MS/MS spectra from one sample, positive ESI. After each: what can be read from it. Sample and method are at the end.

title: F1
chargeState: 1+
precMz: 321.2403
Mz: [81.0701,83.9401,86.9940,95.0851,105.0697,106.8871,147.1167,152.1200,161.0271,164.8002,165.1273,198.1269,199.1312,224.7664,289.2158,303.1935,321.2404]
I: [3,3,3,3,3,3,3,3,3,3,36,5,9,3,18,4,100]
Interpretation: C18H34NaO3+; most likely C18H34O3 as [M+Na]+. No structure assigned. Another ion of the same compound would help confirm this. It comes off at 5.8 min.
Assigned peaks: 81.0701 = C6H9+ | 95.0851 = C7H11+ | 105.0697 = C8H9+ | 147.1167 = C11H15+ | 165.1273 = C11H17O+ | 199.1312 = C9H20NaO3+ | 321.2404 = C18H34NaO3+ (precursor)

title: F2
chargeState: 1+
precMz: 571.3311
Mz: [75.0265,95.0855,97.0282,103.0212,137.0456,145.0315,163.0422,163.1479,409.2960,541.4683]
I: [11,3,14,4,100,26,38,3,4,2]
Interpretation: Ranked ion formulas (unconfirmed): C31H47N4O4S+ (score 0.14, explains 80%). By mass alone: 137.0456 C5H5N4O+, 97.0282 C5H5O2+. It comes off at 6.0 min.

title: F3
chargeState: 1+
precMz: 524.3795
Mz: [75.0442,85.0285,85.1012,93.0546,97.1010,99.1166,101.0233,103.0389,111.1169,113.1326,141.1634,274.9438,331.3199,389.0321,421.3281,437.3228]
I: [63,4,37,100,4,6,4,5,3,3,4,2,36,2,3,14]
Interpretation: C26H54NO9+; most likely C26H50O9 as [M+NH4]+. No structure assigned. It comes off at 6.0 min.
Assigned peaks: 75.0442 = C3H7O2+ | 85.1012 = C6H13+ | 93.0546 = C3H9O3+ | 97.1010 = C7H13+ | 99.1166 = C7H15+ | 101.0233 = C4H5O3+ | 103.0389 = C4H7O3+ | 331.3199 = C20H43O3+
Chance of each structure for C26H50O9 [M+NH4]+: CCCCCCCCCCCCCCCCCOCC(O)COC1OC(C(=O)O)C(O)C(O)C1O (in silico), p=7% | CC(C)CCCCCCCCCCCCCCOCC(O)COC1OC(C(=O)O)C(O)C(O)C1O (in silico), p=4% | other, p=89%

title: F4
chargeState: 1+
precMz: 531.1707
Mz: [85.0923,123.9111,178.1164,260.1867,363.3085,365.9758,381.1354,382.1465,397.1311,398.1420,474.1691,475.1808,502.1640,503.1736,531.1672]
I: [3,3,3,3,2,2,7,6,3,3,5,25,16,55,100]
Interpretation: Ranked ion formulas (unconfirmed): C21H32NaO14+ (score 0.09, explains 74%). It comes off at 6.0 min.

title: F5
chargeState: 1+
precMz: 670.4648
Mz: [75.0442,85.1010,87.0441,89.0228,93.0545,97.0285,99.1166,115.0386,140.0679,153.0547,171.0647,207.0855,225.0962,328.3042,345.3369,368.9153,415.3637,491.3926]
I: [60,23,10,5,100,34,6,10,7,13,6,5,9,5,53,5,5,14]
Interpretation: Ranked ion formulas (unconfirmed): C35H64N3O9+ (score 0.18, explains 87%); C40H64NO7+ (score 0.13, explains 87%). By mass alone: 153.0547 C8H9O3+, 115.0386 C5H7O3+, 99.1166 C7H15+, 97.0285 C5H5O2+, 93.0545 C3H9O3+, 87.0441 C4H7O2+, 85.1010 C6H13+, 75.0442 C3H7O2+. It comes off at 6.0 min.

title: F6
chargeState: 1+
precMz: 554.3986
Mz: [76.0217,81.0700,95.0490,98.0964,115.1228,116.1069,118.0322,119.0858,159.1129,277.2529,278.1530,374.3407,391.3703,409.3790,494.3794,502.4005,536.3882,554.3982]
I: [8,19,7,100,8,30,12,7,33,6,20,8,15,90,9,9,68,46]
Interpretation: Ranked ion formulas (unconfirmed): C30H56N3O4S+ (score 0.19, explains 93%). Mass differences fit H2O to 536.3882. By mass alone: 159.1129 C7H15N2O2+, 119.0858 C9H11+, 116.1069 C6H14NO+, 115.1228 C6H15N2+, 98.0964 C6H12N+, 95.0490 C6H7O+, 81.0700 C6H9+. It comes off at 6.1 min.

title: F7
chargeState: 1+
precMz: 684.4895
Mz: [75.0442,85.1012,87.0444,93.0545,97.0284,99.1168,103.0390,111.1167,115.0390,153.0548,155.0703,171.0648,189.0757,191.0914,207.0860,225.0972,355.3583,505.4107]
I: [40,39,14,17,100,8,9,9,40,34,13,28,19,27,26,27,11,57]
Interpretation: Ranked ion formulas (unconfirmed): C34H70NO12+ (score 0.47, explains 100%). By mass alone: 155.0703 C8H11O3+, 153.0548 C8H9O3+, 115.0390 C5H7O3+, 111.1167 C8H15+, 103.0390 C4H7O3+, 99.1168 C7H15+, 97.0284 C5H5O2+, 93.0545 C3H9O3+, 87.0444 C4H7O2+, 85.1012 C6H13+, 75.0442 C3H7O2+. It comes off at 6.1 min.

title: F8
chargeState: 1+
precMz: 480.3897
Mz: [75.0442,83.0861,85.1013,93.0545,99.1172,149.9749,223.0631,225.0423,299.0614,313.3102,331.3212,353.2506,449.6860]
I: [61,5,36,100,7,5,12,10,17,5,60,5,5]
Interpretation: Tentative composition C25H54NO7+. It comes off at 6.4 min.
Assigned peaks: 75.0442 = C3H7O2+ | 83.0861 = C6H11+ | 85.1013 = C6H13+ | 93.0545 = C3H9O3+ | 99.1172 = C7H15+ | 313.3102 = C20H41O2+ | 331.3212 = C20H43O3+
Chance of each structure for C25H50O7 [M+NH4]+: sacrotride A, CCCCCCC(C)CCCCCCCCCOCC(O)COC1C(O)C(O)C(O)C1O, p=44% | other, p=56%

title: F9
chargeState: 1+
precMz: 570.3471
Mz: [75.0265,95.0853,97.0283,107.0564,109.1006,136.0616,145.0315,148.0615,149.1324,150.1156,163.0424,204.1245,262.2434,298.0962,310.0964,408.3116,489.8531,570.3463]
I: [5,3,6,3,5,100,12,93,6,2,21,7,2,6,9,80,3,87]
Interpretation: By mass alone: 149.1324 C11H17+, 148.0615 C6H6N5+, 136.0616 C5H6N5+, 109.1006 C8H13+, 97.0283 C5H5O2+. It comes off at 6.7 min.

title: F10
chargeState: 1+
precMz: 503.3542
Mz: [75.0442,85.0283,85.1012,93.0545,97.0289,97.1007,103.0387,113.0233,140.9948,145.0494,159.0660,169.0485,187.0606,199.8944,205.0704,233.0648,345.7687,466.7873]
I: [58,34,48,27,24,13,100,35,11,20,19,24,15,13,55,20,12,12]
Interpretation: By mass alone: 113.0233 C5H5O3+, 103.0387 C4H7O3+, 97.1007 C7H13+, 97.0289 C5H5O2+, 93.0545 C3H9O3+, 85.1012 C6H13+, 85.0283 C4H5O2+, 75.0442 C3H7O2+. It comes off at 6.7 min.

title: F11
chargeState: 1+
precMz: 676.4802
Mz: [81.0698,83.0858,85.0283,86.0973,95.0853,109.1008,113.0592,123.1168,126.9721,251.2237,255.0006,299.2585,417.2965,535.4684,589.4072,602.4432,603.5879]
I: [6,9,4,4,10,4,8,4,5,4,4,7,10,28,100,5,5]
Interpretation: By mass alone: 95.0853 C7H11+, 83.0858 C6H11+, 81.0698 C6H9+. It comes off at 6.9 min.

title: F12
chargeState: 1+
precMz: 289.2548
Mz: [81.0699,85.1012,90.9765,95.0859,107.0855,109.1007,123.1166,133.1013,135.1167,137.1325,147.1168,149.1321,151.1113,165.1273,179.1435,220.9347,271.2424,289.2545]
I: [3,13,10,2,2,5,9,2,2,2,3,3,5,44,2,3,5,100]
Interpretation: By mass alone: 85.1012 C6H13+, 81.0699 C6H9+. It comes off at 7.3 min.

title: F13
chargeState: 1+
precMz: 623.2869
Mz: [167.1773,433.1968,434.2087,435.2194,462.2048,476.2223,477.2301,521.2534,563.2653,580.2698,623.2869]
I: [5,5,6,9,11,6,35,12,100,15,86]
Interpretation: C36H39N4O6+; most likely C36H38N4O6 as [M+H]+. No structure assigned. Likely class: Tetrapyrroles and derivatives. It comes off at 7.3 min.
Assigned peaks: 476.2223 = C32H30NO3+ | 521.2534 = C32H33N4O3+ | 563.2653 = C34H35N4O4+ (C2H4O2 lost) | 623.2869 = C36H39N4O6+ (precursor)
Chance of each structure for C36H38N4O6 [M+H]+: COC(=O)CCC1=C(C)C2=NC1=CC1=NC(=CC3=NC(=Cc4[nH]c(c(=C(C)O)c4C)=C2)C(C(C)=O)=C3C)C(C)=C1CCC(=O)OC, p=23% | CC=C1c2cc3[nH]c4c(c3C)C(=O)C(C(=O)OC)c4c3nc(cc4[nH]c(cc(n2)C1C)c(C(C)=O)c4C)C(C)C3CCC(=O)OC, p=8% | COC(=O)CCC1=C(C)c2cc3nc(cc4[nH]c(cc5[nH]c(cc1n2)c(CCC(=O)OC)c5C)c(CC=O)c4C)C(CC=O)=C3C, p=6% | other, p=63%

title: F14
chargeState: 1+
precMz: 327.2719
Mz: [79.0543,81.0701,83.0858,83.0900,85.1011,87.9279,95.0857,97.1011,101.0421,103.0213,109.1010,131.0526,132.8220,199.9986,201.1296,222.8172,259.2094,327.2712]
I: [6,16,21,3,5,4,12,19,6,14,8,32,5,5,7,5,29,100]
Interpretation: Ranked ion formulas (unconfirmed): C20H39OS+ (score 0.20, explains 76%). Mass differences fit C5H8 to 259.2094. By mass alone: 109.1010 C8H13+, 97.1011 C7H13+, 95.0857 C7H11+, 85.1011 C6H13+, 83.0858 C6H11+, 81.0701 C6H9+, 79.0543 C6H7+. It comes off at 7.5 min.

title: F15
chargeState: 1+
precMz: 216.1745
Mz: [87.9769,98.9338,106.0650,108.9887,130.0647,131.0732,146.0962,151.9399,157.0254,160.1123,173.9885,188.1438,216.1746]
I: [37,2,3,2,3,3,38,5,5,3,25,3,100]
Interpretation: Tentative composition C15H22N+. It comes off at 7.7 min.

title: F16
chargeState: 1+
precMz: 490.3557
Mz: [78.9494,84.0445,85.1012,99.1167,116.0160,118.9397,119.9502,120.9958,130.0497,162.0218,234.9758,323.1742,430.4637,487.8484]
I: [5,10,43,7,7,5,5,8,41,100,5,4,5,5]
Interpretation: Ranked ion formulas (unconfirmed): C26H52NO5S+ (score 0.70, explains 69%). If C26H52NO5S+: peaks explained: 162.0218 C5H8NO3S+, 130.0497 C5H8NO3+, 120.9958 C3H5O3S+, 116.0160 C4H6NOS+, 99.1167 C7H15+, 85.1012 C6H13+, 84.0445 C4H6NO+. It comes off at 8.1 min.

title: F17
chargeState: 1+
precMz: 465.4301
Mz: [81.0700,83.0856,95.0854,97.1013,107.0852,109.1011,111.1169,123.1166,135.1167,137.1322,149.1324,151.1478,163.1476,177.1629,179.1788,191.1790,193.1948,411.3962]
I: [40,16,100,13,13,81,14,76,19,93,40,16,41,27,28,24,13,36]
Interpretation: C30H57O3+; most likely C30H56O3 as [M+H]+. No structure assigned. It comes off at 8.8 min.
Assigned peaks: 81.0700 = C6H9+ | 83.0856 = C6H11+ | 95.0854 = C7H11+ | 97.1013 = C7H13+ | 107.0852 = C8H11+ | 109.1011 = C8H13+ | 111.1169 = C8H15+ | 123.1166 = C9H15+ | 135.1167 = C10H15+ | 137.1322 = C10H17+ | 149.1324 = C11H17+ | 151.1478 = C11H19+ | 163.1476 = C12H19+ | 177.1629 = C13H21+ | 179.1788 = C13H23+ | 191.1790 = C14H23+ | 193.1948 = C14H25+

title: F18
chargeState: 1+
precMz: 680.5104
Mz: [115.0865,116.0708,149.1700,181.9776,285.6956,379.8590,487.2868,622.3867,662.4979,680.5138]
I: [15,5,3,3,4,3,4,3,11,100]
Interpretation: Mass differences fit H2O to 662.4979. By mass alone: 116.0708 C5H10NO2+, 115.0865 C5H11N2O+. It comes off at 9.6 min.

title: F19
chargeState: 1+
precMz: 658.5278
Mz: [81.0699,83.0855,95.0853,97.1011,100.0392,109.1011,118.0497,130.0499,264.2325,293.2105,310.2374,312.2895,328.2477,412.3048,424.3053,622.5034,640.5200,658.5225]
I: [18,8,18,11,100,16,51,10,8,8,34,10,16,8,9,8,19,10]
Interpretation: Tentative composition C37H72NO8+. A better scan would help confirm this. It comes off at 9.6 min.
Assigned peaks: 81.0699 = C6H9+ | 83.0855 = C6H11+ | 95.0853 = C7H11+ | 97.1011 = C7H13+ | 100.0392 = C4H6NO2+ | 109.1011 = C8H13+ | 118.0497 = C4H8NO3+ | 130.0499 = C5H8NO3+ | 264.2325 = C17H30NO+ | 293.2105 = C18H29O3+ | 310.2374 = C18H32NO3+ | 312.2895 = C19H38NO2+ | 328.2477 = C18H34NO4+ | 412.3048 = C23H42NO5+ | 622.5034 = C37H68NO6+ (2 H2O lost) | 658.5225 = C37H72NO8+ (precursor)

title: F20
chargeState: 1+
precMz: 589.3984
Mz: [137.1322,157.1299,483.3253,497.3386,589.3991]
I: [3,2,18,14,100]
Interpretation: C40H54NaO2+; most likely C40H54O2 as [M+Na]+. No structure assigned. Another ion of the same compound would help confirm this. It comes off at 9.7 min.
Assigned peaks: 137.1322 = C10H17+ | 483.3253 = C34H43O2+ | 497.3386 = C33H46NaO2+ (C7H8 lost) | 589.3991 = C40H54NaO2+ (precursor)

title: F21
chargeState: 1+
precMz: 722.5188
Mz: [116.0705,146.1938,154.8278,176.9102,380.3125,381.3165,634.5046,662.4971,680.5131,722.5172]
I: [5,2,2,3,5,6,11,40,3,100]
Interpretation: C39H73NNaO9+; most likely C39H73NO9 as [M+Na]+. No structure assigned. Another ion of the same compound would help confirm this. It comes off at 9.9 min.
Assigned peaks: 116.0705 = C5H10NO2+ | 380.3125 = C21H43NNaO3+ | 381.3165 = C27H41O+ | 634.5046 = C38H68NO6+ (CH5NaO3 lost) | 662.4971 = C37H69NNaO7+ (C2H4O2 lost) | 722.5172 = C39H73NNaO9+ (precursor)

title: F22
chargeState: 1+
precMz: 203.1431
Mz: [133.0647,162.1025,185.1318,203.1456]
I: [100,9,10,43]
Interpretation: C14H19O+; most likely C14H18O as [M+H]+. No structure assigned. It comes off at 9.9 min.
Assigned peaks: 133.0647 = C9H9O+ (C5H10 lost) | 185.1318 = C14H17+ (H2O lost)

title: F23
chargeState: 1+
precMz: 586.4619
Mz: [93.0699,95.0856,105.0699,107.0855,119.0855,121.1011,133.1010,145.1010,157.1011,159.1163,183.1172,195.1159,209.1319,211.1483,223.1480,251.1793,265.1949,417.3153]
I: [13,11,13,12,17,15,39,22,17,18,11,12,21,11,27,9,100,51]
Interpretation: C40H60NO2+; most likely C40H56O2 as [M+NH4]+. No structure assigned. It comes off at 10.1 min.
Assigned peaks: 93.0699 = C7H9+ | 95.0856 = C7H11+ | 105.0699 = C8H9+ | 107.0855 = C8H11+ | 119.0855 = C9H11+ | 121.1011 = C9H13+ | 133.1010 = C10H13+ | 145.1010 = C11H13+ | 157.1011 = C12H13+ | 159.1163 = C12H15+ | 183.1172 = C14H15+ | 195.1159 = C15H15+ | 209.1319 = C16H17+ | 211.1483 = C16H19+ | 223.1480 = C17H19+ | 251.1793 = C19H23+ | 265.1949 = C20H25+ | 417.3153 = C30H41O+

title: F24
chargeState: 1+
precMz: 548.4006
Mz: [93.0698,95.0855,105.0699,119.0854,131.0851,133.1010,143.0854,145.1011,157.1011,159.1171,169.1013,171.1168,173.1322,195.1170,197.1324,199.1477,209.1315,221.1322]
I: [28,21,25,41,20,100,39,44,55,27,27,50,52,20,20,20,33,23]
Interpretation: By mass alone: 173.1322 C13H17+, 171.1168 C13H15+, 169.1013 C13H13+, 159.1171 C12H15+, 157.1011 C12H13+, 145.1011 C11H13+, 143.0854 C11H11+, 133.1010 C10H13+, 131.0851 C10H11+, 119.0854 C9H11+, 105.0699 C8H9+, 95.0855 C7H11+, 93.0698 C7H9+. It comes off at 10.4 min.

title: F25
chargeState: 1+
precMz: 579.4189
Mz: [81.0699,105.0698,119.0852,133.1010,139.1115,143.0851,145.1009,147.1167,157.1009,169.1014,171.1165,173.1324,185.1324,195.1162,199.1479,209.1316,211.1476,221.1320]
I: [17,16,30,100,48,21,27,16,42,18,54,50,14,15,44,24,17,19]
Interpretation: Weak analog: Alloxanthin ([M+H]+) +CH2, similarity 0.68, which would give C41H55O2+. Ranked ion formulas (unconfirmed): C41H55O2+ (score 0.85, explains 100%); C33H59N2O4S+ (score 0.10, explains 100%). The first would be C41H54O2 as [M+H]+. If C41H55O2+: assigned ions: 221.1320 C17H17+, 211.1476 C16H19+, 209.1316 C16H17+, 199.1479 C15H19+, 195.1162 C15H15+, 185.1324 C14H17+, 173.1324 C13H17+, 171.1165 C13H15+, 169.1014 C13H13+, 157.1009 C12H13+, 147.1167 C11H15+, 145.1009 C11H13+, 143.0851 C11H11+, 139.1115 C9H15O+, 133.1010 C10H13+, 119.0852 C9H11+, 105.0698 C8H9+, 81.0699 C6H9+. It comes off at 10.5 min.

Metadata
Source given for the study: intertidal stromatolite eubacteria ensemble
Instrument: Q Exactive
Study design: Stromatolite substrate cores from an intertidal barrage pool were sampled in triplicate at flagged sites over two days, with a few samples from a second site. The study profiles metabolites by depth in the core and by pool region, paired with water DOM samples.
Preparation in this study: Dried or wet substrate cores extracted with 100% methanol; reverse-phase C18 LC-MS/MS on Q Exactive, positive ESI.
Core depth: bottom
Setting: Lower of pool
Time: day 2
Method: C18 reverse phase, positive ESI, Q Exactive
Material: stromatolite substrate core
Extract: methanol (100%)
Project: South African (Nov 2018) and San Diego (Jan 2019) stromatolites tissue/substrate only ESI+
